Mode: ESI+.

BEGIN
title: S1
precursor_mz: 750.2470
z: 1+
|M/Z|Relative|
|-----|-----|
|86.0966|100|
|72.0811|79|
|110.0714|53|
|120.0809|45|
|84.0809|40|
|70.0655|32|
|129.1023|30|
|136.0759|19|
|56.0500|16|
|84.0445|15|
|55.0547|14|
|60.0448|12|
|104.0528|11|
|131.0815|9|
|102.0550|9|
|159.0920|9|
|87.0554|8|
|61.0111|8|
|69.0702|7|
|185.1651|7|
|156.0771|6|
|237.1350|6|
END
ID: Low-mass fragments fit 159.0920 C10H11N2+, 136.0759 C8H10NO+, 131.0815 C5H11N2O2+, 129.1023 C6H13N2O+, 120.0809 C8H10N+, 110.0714 C5H8N3+, 102.0550 C4H8NO2+, 87.0554 C3H7N2O+, 86.0966 C5H12N+, 84.0809 C5H10N+, 84.0445 C4H6NO+, 72.0811 C4H10N+, 70.0655 C4H8N+, 69.0702 C5H9+, 60.0448 C2H6NO+, 56.0500 C3H6N+, 55.0547 C4H7+. Often a marker: 136.0759 (tyrosine immonium), 120.0809 (phenylalanine immonium), 110.0714 (histidine immonium); isomers are possible. Tentative formulas, best first: C41H40N3O9S+ (100% of fragment height). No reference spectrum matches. It comes off at 4.6 min.

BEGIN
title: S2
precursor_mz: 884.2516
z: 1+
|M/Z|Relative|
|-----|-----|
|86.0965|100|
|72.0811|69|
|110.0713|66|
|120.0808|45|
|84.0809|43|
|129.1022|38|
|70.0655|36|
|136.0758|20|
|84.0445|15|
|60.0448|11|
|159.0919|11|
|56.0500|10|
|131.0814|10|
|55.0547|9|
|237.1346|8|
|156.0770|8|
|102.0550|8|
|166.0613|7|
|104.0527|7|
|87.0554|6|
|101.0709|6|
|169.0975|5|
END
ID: Low-mass fragments fit 159.0919 C10H11N2+, 136.0758 C8H10NO+, 131.0814 C5H11N2O2+, 129.1022 C6H13N2O+, 120.0808 C8H10N+, 110.0713 C5H8N3+, 102.0550 C4H8NO2+, 101.0709 C4H9N2O+, 87.0554 C3H7N2O+, 86.0965 C5H12N+, 84.0809 C5H10N+, 84.0445 C4H6NO+, 72.0811 C4H10N+, 70.0655 C4H8N+, 60.0448 C2H6NO+, 56.0500 C3H6N+, 55.0547 C4H7+. Often a marker: 136.0758 (tyrosine immonium), 120.0808 (phenylalanine immonium), 110.0713 (histidine immonium); isomers are possible. No formula scored well. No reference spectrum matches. It comes off at 4.6 min.

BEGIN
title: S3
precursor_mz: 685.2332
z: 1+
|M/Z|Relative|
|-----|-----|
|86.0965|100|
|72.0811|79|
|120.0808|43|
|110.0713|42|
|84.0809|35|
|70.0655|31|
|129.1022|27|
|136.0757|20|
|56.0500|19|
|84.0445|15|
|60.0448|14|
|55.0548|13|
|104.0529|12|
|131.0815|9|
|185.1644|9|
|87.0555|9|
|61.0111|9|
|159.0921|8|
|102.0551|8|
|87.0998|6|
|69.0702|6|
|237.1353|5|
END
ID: Low-mass fragments fit 159.0921 C10H11N2+, 136.0757 C8H10NO+, 131.0815 C5H11N2O2+, 129.1022 C6H13N2O+, 120.0808 C8H10N+, 110.0713 C5H8N3+, 102.0551 C4H8NO2+, 87.0555 C3H7N2O+, 86.0965 C5H12N+, 84.0809 C5H10N+, 84.0445 C4H6NO+, 72.0811 C4H10N+, 70.0655 C4H8N+, 69.0702 C5H9+, 60.0448 C2H6NO+, 56.0500 C3H6N+, 55.0548 C4H7+. Often a marker: 136.0757 (tyrosine immonium), 120.0808 (phenylalanine immonium), 110.0713 (histidine immonium); isomers are possible. No formula scored well. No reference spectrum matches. It comes off at 4.6 min.

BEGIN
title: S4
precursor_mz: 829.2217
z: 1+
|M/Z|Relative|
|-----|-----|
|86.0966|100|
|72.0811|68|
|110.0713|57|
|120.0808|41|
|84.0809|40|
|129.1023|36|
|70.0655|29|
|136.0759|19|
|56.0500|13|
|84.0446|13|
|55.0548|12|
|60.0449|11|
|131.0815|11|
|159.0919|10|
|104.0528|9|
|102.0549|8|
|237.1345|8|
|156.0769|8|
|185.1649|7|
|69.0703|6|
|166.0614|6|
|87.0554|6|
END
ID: Low-mass fragments fit 159.0919 C10H11N2+, 136.0759 C8H10NO+, 131.0815 C5H11N2O2+, 129.1023 C6H13N2O+, 120.0808 C8H10N+, 110.0713 C5H8N3+, 102.0549 C4H8NO2+, 87.0554 C3H7N2O+, 86.0966 C5H12N+, 84.0809 C5H10N+, 84.0446 C4H6NO+, 72.0811 C4H10N+, 70.0655 C4H8N+, 69.0703 C5H9+, 60.0449 C2H6NO+, 56.0500 C3H6N+, 55.0548 C4H7+. Often a marker: 136.0759 (tyrosine immonium), 120.0808 (phenylalanine immonium), 110.0713 (histidine immonium); isomers are possible. No formula scored well. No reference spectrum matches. It comes off at 4.6 min.

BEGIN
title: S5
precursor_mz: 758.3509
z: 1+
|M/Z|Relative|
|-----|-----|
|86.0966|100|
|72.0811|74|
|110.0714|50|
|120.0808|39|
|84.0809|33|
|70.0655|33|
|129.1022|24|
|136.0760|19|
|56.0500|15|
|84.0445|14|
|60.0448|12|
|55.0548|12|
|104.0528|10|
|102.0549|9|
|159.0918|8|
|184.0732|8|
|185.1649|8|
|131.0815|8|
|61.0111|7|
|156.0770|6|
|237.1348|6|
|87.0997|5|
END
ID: Low-mass fragments fit 159.0918 C10H11N2+, 136.0760 C8H10NO+, 131.0815 C5H11N2O2+, 129.1022 C6H13N2O+, 120.0808 C8H10N+, 110.0714 C5H8N3+, 102.0549 C4H8NO2+, 86.0966 C5H12N+, 84.0809 C5H10N+, 84.0445 C4H6NO+, 72.0811 C4H10N+, 70.0655 C4H8N+, 60.0448 C2H6NO+, 56.0500 C3H6N+, 55.0548 C4H7+. Often a marker: 136.0760 (tyrosine immonium), 120.0808 (phenylalanine immonium), 110.0714 (histidine immonium); isomers are possible. No formula scored well. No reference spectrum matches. It comes off at 4.6 min.

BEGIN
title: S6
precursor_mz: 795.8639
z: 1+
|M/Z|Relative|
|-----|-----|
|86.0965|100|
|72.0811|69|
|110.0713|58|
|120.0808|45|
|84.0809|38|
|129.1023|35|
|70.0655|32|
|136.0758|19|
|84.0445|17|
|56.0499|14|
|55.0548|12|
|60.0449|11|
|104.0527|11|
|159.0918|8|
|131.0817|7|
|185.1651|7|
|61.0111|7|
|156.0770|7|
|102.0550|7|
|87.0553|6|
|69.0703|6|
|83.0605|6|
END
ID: Low-mass fragments fit 159.0918 C10H11N2+, 136.0758 C8H10NO+, 131.0817 C5H11N2O2+, 129.1023 C6H13N2O+, 120.0808 C8H10N+, 110.0713 C5H8N3+, 102.0550 C4H8NO2+, 87.0553 C3H7N2O+, 86.0965 C5H12N+, 84.0809 C5H10N+, 84.0445 C4H6NO+, 83.0605 C4H7N2+, 72.0811 C4H10N+, 70.0655 C4H8N+, 69.0703 C5H9+, 60.0449 C2H6NO+, 56.0499 C3H6N+, 55.0548 C4H7+. Often a marker: 136.0758 (tyrosine immonium), 120.0808 (phenylalanine immonium), 110.0713 (histidine immonium); isomers are possible. No formula scored well. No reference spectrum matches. It comes off at 4.7 min.

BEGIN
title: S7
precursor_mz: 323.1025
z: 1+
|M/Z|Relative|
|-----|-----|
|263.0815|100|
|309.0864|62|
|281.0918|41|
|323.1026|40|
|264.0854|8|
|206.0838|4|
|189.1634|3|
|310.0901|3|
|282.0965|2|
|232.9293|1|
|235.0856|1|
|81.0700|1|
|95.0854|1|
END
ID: [M+H]+ of C18H14N2O4; best candidate, uncertain: COC(=O)c1cc2c([nH]c3ccccc32)c(-c2ccc(CO)o2)n1. (p = 0.63). It comes off at 4.7 min.
Assigned peaks: 263.0815 = C16H11N2O2+; 281.0918 = C16H13N2O3+; 309.0864 = C17H13N2O4+; 323.1026 = C18H15N2O4+ precursor
Ranked candidates for C18H14N2O4 [M+H]+: COC(=O)c1cc2c([nH]c3ccccc32)c(-c2ccc(CO)o2)n1, p=0.63; other, p=0.37

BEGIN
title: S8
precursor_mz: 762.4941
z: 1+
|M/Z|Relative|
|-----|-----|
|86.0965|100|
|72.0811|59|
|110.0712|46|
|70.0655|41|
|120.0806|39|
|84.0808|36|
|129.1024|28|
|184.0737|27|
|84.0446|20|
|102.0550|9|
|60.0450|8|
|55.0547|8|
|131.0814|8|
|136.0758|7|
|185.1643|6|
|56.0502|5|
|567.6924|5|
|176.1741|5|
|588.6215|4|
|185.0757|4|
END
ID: Low-mass fragments fit 136.0758 C8H10NO+, 131.0814 C5H11N2O2+, 129.1024 C6H13N2O+, 120.0806 C8H10N+, 110.0712 C5H8N3+, 102.0550 C4H8NO2+, 86.0965 C5H12N+, 84.0808 C5H10N+, 84.0446 C4H6NO+, 72.0811 C4H10N+, 70.0655 C4H8N+, 60.0450 C2H6NO+, 56.0502 C3H6N+, 55.0547 C4H7+. Often a marker: 120.0806 (phenylalanine immonium), 110.0712 (histidine immonium), 84.0808 (lysine or pipecolate immonium); isomers are possible. No formula scored well. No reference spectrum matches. It comes off at 4.7 min.

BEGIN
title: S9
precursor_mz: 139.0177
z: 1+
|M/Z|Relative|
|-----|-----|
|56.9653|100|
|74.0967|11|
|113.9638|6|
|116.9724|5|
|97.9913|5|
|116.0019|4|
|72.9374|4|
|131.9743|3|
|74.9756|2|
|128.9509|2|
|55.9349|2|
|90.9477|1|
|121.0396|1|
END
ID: Reads as inorganic or metal-containing ion. (p = 0.80). It comes off at 4.8 min.

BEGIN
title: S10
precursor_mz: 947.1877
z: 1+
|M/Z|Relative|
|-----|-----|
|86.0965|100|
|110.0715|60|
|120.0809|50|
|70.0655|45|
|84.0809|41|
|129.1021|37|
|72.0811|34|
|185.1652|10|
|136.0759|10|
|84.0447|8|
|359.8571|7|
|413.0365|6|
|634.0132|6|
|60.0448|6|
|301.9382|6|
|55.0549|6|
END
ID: Low-mass fragments fit 136.0759 C8H10NO+, 120.0809 C8H10N+, 86.0965 C5H12N+, 84.0809 C5H10N+, 84.0447 C4H6NO+, 72.0811 C4H10N+, 70.0655 C4H8N+, 60.0448 C2H6NO+, 55.0549 C4H7+. Often a marker: 120.0809 (phenylalanine immonium), 86.0965 (leucine or isoleucine immonium), 84.0809 (lysine or pipecolate immonium); isomers are possible. No formula scored well. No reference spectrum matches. It comes off at 4.8 min.

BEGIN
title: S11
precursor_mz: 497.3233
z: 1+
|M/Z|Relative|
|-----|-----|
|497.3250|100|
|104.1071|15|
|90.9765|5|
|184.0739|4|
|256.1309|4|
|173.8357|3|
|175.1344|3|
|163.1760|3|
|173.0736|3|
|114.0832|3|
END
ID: Tentative composition C29H46NaO5+. Another ion of the same compound would help confirm this. It comes off at 4.9 min.

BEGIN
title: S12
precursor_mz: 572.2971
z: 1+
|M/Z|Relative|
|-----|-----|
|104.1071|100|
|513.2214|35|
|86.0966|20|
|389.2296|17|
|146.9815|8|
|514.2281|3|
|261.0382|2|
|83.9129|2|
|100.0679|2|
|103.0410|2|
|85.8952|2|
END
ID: Tentative composition C26H48NNaO9P+. (p = 0.56). It comes off at 4.9 min.
Assigned peaks: 86.0966 = C5H12N+; 104.1071 = C5H14NO+; 146.9815 = C2H5NaO4P+; 513.2214 = C23H39NaO9P+

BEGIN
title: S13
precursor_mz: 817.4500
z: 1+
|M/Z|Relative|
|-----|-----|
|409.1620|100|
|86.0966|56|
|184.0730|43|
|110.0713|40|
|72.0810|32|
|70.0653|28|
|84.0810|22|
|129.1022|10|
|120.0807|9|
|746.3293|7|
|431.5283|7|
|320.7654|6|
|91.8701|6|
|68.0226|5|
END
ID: Low-mass fragments fit 120.0807 C8H10N+, 110.0713 C5H8N3+, 86.0966 C5H12N+, 84.0810 C5H10N+, 72.0810 C4H10N+, 70.0653 C4H8N+. Often a marker: 110.0713 (histidine immonium), 84.0810 (lysine or pipecolate immonium), 70.0653 (proline immonium); isomers are possible. No formula scored well. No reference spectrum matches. It comes off at 5.0 min.

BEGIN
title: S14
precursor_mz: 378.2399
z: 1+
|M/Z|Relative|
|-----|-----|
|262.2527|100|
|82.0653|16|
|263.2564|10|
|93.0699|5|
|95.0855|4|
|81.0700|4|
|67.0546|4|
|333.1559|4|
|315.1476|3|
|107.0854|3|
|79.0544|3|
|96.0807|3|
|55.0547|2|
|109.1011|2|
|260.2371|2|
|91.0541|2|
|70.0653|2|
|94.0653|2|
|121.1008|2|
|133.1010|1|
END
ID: The ion is C18H37NO5P+. It comes off at 5.2 min.

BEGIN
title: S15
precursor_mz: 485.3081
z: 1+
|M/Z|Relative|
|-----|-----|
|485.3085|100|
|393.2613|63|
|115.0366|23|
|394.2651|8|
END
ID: Ion C24H46NaO8+, likely [M+Na]+ of C24H46O8; structure open. (p = 0.84). It comes off at 5.3 min.
Assigned peaks: 115.0366 = C3H8NaO3+; 393.2613 = C21H38NaO5+; 485.3085 = C24H46NaO8+ precursor

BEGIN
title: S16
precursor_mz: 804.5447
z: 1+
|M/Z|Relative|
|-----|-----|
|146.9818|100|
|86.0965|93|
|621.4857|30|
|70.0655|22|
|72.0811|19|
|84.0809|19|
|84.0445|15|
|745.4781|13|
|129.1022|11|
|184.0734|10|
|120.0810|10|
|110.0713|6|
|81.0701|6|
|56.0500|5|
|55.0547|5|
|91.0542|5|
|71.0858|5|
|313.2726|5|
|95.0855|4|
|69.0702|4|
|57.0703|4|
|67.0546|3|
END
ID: Low-mass fragments fit 129.1022 C6H13N2O+, 120.0810 C8H10N+, 110.0713 C5H8N3+, 91.0542 C7H7+, 86.0965 C5H12N+, 84.0809 C5H10N+, 84.0445 C4H6NO+, 81.0701 C6H9+, 72.0811 C4H10N+, 70.0655 C4H8N+, 56.0500 C3H6N+, 55.0547 C4H7+. Often a marker: 84.0809 (lysine or pipecolate immonium), 84.0445 (glutamate or glutamine fragment), 70.0655 (proline immonium); isomers are possible. No formula scored well. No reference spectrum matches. It comes off at 5.5 min.

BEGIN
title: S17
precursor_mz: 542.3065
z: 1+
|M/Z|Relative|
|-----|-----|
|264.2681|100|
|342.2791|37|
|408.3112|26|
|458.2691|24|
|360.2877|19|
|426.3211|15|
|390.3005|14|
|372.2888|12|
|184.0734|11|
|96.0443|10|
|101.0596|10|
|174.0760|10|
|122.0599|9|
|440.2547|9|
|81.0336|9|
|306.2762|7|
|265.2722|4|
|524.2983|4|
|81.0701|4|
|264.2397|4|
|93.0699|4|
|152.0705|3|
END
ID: Ion C24H49NO10P+, likely [M+H]+ of C24H48NO10P; structure open. (p = 0.72). It comes off at 5.5 min.
Assigned peaks: 81.0336 = C5H5O+; 96.0443 = C5H6NO+; 101.0596 = C5H9O2+; 122.0599 = C7H8NO+; 174.0760 = C7H12NO4+; 184.0734 = C5H15NO4P+; 264.2681 = C18H34N+; 342.2791 = C23H36NO+; 440.2547 = C23H39NO5P+; 458.2691 = C23H41NO6P+; 524.2983 = C24H47NO9P+

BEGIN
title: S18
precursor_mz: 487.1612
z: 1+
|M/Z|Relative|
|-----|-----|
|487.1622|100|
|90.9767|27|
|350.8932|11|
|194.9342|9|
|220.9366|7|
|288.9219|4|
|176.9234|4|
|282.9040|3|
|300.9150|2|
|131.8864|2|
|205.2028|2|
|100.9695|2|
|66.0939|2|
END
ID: Tentative composition C20H34NaO8P2+. Another ion of the same compound would help confirm this. It comes off at 5.6 min.

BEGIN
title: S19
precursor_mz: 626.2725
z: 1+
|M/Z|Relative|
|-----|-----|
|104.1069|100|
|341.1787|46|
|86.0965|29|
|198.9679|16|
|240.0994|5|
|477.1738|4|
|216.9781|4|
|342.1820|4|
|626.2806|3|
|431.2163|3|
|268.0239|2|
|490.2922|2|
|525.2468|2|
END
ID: Low-mass fragments fit 104.1069 C5H14NO+, 86.0965 C5H12N+. Often a marker: 104.1069 (choline), 86.0965 (leucine or isoleucine immonium); isomers are possible. No formula scored well. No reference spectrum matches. It comes off at 5.7 min.

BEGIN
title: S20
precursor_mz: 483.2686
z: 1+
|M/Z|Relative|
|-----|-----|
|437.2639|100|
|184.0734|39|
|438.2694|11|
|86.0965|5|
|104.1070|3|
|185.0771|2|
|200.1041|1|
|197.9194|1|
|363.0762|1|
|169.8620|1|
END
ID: Neutral losses: CH2O2 to 437.2639. Low-mass fragments fit 86.0965 C5H12N+. No formula scored well. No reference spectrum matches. It comes off at 5.8 min.

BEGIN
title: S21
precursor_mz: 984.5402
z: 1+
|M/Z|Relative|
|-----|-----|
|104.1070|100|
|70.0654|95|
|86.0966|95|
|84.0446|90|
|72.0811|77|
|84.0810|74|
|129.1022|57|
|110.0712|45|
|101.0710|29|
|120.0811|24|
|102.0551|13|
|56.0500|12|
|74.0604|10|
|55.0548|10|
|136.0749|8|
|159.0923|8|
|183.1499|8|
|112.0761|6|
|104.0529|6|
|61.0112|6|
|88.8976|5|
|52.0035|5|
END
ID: Low-mass fragments fit 159.0923 C10H11N2+, 129.1022 C6H13N2O+, 120.0811 C8H10N+, 112.0761 C6H10NO+, 110.0712 C5H8N3+, 104.1070 C5H14NO+, 102.0551 C4H8NO2+, 101.0710 C4H9N2O+, 86.0966 C5H12N+, 84.0810 C5H10N+, 84.0446 C4H6NO+, 74.0604 C3H8NO+, 72.0811 C4H10N+, 70.0654 C4H8N+, 56.0500 C3H6N+, 55.0548 C4H7+. Often a marker: 120.0811 (phenylalanine immonium), 110.0712 (histidine immonium), 104.1070 (choline); isomers are possible. No formula scored well. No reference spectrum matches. It comes off at 5.8 min.

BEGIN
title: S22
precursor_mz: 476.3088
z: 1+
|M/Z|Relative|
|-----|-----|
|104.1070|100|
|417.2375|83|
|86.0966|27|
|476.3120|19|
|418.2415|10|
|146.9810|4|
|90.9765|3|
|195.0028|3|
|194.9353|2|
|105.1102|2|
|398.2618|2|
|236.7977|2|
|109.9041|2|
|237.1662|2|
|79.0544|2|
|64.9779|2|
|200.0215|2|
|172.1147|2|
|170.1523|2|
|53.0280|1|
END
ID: Probably LPC O-14:0, C22H48NO6P, as [M+Na]+. (p = 0.83). It comes off at 5.8 min.
Assigned peaks: 86.0966 = C5H12N+; 104.1070 = C5H14NO+; 417.2375 = C19H39NaO6P+; 476.3120 = C22H48NNaO6P+ precursor
